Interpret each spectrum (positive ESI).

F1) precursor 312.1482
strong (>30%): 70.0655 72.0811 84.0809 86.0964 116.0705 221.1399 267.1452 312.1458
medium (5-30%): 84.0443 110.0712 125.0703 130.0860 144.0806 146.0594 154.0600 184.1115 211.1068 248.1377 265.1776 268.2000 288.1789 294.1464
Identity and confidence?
By mass alone: 116.0705 C5H10NO2+, 86.0964 C5H12N+, 84.0809 C5H10N+, 72.0811 C4H10N+, 70.0655 C4H8N+. It comes off at 1.8 min.

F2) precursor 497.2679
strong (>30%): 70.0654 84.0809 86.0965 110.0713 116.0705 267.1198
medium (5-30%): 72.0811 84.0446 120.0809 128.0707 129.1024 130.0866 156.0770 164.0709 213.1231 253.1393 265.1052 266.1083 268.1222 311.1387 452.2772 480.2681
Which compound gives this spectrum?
By mass alone: 116.0705 C5H10NO2+, 86.0965 C5H12N+, 84.0809 C5H10N+, 72.0811 C4H10N+, 70.0654 C4H8N+. It comes off at 2.2 min.

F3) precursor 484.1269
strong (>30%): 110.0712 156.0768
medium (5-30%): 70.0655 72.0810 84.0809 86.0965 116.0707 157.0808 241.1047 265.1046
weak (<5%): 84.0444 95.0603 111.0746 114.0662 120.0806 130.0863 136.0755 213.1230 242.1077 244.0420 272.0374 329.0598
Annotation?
By mass alone: 116.0707 C5H10NO2+, 86.0965 C5H12N+, 84.0809 C5H10N+, 72.0810 C4H10N+, 70.0655 C4H8N+. It comes off at 2.2 min.

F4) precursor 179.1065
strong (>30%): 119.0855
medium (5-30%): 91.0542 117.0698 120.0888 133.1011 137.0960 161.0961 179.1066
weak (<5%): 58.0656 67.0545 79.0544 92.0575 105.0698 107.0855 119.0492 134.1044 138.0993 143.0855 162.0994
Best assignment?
Likely formula C11H14O2 ([M+H]+, ion C11H15O2+). It comes off at 2.2 min.

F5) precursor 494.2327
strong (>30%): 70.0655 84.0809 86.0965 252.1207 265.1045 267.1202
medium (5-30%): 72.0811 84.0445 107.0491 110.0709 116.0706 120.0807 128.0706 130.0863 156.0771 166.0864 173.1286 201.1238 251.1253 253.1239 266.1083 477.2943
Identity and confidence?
By mass alone: 116.0706 C5H10NO2+, 86.0965 C5H12N+, 84.0809 C5H10N+, 72.0811 C4H10N+, 70.0655 C4H8N+. It comes off at 2.3 min.

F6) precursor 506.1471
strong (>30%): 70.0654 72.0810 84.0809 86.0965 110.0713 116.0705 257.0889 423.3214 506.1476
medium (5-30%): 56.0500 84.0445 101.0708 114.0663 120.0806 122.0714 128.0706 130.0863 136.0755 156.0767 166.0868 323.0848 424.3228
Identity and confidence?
By mass alone: 116.0705 C5H10NO2+, 86.0965 C5H12N+, 84.0809 C5H10N+, 72.0810 C4H10N+, 70.0654 C4H8N+. It comes off at 2.4 min.

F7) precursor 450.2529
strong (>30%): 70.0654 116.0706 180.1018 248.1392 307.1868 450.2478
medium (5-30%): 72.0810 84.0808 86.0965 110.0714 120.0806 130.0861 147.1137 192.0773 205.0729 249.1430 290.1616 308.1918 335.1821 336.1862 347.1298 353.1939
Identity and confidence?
By mass alone: 120.0806 C8H10N+, 116.0706 C5H10NO2+, 86.0965 C5H12N+, 84.0808 C5H10N+, 70.0654 C4H8N+. It comes off at 2.5 min.

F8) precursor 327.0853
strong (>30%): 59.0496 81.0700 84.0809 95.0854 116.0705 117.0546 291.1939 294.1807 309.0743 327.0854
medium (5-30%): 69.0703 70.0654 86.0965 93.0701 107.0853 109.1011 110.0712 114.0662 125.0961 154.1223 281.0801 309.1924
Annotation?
Losses from the precursor: H2O to 309.0743, CH2O2 to 281.0801. By mass alone: 117.0546 C5H9O3+, 116.0705 C5H10NO2+, 95.0854 C7H11+, 84.0809 C5H10N+, 81.0700 C6H9+. It comes off at 2.7 min.

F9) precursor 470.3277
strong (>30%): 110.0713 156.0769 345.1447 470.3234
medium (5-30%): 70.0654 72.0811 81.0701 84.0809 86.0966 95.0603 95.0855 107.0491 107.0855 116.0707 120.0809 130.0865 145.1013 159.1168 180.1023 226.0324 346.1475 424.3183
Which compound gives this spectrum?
By mass alone: 116.0707 C5H10NO2+, 86.0966 C5H12N+, 84.0809 C5H10N+, 72.0811 C4H10N+, 70.0654 C4H8N+. It comes off at 2.8 min.

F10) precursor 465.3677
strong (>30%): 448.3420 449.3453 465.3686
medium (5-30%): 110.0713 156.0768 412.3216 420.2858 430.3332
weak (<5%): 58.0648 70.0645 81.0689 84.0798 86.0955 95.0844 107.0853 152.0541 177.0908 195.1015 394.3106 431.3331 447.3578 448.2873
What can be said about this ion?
Best ion formula, uncertain: C27H49N2O4+. It comes off at 3.0 min.

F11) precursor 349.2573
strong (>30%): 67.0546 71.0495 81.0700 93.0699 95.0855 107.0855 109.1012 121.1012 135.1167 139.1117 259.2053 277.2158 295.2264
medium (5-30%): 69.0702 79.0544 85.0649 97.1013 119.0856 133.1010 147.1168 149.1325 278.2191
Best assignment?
Losses from the precursor: 3 H2O to 295.2264. By mass alone: 135.1167 C10H15+, 95.0855 C7H11+, 93.0699 C7H9+, 81.0700 C6H9+, 67.0546 C5H7+. It comes off at 3.1 min.

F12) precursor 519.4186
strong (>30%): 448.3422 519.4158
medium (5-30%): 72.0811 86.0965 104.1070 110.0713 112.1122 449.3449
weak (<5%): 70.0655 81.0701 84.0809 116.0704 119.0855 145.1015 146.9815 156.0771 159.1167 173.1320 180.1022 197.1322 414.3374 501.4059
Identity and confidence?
Best ion formula, uncertain: C31H55N2O4+. This ion alone may not settle the call. It comes off at 3.1 min.

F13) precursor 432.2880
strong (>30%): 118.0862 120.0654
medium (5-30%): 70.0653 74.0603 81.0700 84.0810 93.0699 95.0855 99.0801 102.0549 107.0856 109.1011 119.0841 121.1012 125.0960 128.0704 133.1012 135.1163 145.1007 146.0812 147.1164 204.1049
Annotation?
Formula candidates: C21H42N3O4S+, score 0.15. By mass alone: 146.0812 C6H12NO3+, 120.0654 C4H10NO3+, 118.0862 C5H12NO2+, 102.0549 C4H8NO2+, 74.0603 C3H8NO+. It comes off at 3.3 min.

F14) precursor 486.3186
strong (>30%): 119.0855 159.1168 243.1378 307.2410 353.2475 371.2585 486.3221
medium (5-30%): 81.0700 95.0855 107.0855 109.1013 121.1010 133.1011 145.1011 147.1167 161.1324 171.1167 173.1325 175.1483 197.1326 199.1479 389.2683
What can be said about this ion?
Best ion formula, uncertain: C29H44NO5+. It comes off at 3.5 min.

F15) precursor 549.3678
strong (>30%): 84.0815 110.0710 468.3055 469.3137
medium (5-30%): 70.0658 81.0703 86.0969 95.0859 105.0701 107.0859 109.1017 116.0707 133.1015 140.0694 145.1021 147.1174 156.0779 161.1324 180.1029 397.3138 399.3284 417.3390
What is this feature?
By mass alone: 110.0710 C5H8N3+, 109.1017 C8H13+, 107.0859 C8H11+, 95.0859 C7H11+, 84.0815 C5H10N+. It comes off at 3.5 min.

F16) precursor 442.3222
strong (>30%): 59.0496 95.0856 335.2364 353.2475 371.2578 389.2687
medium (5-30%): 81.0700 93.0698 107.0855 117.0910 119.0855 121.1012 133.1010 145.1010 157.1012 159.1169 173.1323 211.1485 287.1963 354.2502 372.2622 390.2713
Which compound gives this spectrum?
By mass alone: 159.1169 C12H15+, 107.0855 C8H11+, 95.0856 C7H11+, 81.0700 C6H9+, 59.0496 C3H7O+. It comes off at 3.6 min.

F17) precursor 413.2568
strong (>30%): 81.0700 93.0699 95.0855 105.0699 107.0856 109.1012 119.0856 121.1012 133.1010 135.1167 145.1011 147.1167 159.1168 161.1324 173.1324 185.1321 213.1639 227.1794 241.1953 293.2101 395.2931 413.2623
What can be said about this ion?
By mass alone: 159.1168 C12H15+, 145.1011 C11H13+, 107.0856 C8H11+, 95.0855 C7H11+, 81.0700 C6H9+. It comes off at 3.8 min.

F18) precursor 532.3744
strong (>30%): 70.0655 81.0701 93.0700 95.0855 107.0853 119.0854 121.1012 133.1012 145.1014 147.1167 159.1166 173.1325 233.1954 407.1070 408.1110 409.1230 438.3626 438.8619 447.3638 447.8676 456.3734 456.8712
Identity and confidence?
By mass alone: 159.1166 C12H15+, 107.0853 C8H11+, 95.0855 C7H11+, 93.0700 C7H9+, 81.0701 C6H9+. It comes off at 3.9 min.

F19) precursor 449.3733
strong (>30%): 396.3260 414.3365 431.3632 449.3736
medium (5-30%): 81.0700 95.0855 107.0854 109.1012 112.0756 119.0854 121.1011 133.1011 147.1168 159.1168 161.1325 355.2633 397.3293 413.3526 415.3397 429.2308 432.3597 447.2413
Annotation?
Fragment formulas: 431.3632 C27H47N2O2+, 414.3365 C27H44NO2+, 413.3526 C27H45N2O+, 396.3260 C27H42NO+. Likely formula C27H48N2O3 ([M+H]+, ion C27H49N2O3+). It comes off at 3.9 min.
Candidates for C27H48N2O3 [M+H]+, with the chance of each: 5% CC(CCC(=O)NCCCN)C1CCC2C3CCC4CC(O)CCC4(C)C3CC(O)C12C (in silico); 5% CC(CCC(=O)NCCCN)C1CCC2C3CC(O)C4CC(O)CCC4(C)C3CCC12C (in silico); 90% not listed

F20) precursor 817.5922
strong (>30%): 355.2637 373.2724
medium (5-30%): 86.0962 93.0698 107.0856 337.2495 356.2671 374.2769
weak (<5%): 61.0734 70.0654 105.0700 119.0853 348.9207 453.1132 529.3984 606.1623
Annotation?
By mass alone: 107.0856 C8H11+, 93.0698 C7H9+, 86.0962 C5H12N+. It comes off at 4.1 min.

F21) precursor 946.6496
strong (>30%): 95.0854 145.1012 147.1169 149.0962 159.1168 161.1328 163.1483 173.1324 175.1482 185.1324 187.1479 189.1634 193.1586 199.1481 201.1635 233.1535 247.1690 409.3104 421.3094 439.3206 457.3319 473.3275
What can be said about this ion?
By mass alone: 173.1324 C13H17+, 163.1483 C12H19+, 161.1328 C12H17+, 145.1012 C11H13+, 95.0854 C7H11+. It comes off at 4.3 min.

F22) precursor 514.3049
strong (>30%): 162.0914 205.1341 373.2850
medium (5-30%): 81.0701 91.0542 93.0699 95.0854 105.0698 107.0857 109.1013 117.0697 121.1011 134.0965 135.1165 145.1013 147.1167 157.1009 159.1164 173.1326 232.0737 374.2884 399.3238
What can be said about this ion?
Losses from the precursor: C2H8NO4P to 373.2850. By mass alone: 159.1164 C12H15+, 134.0965 C9H12N+, 117.0697 C9H9+, 109.1013 C8H13+, 95.0854 C7H11+. It comes off at 4.4 min.

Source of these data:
Sample origin: Mus musculus
Mass spectrometer: Q Exactive
Preparation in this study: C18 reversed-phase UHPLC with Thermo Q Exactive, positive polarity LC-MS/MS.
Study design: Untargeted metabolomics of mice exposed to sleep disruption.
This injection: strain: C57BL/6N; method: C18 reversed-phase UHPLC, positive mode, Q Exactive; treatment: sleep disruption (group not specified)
Data set: ONR MouseStudy
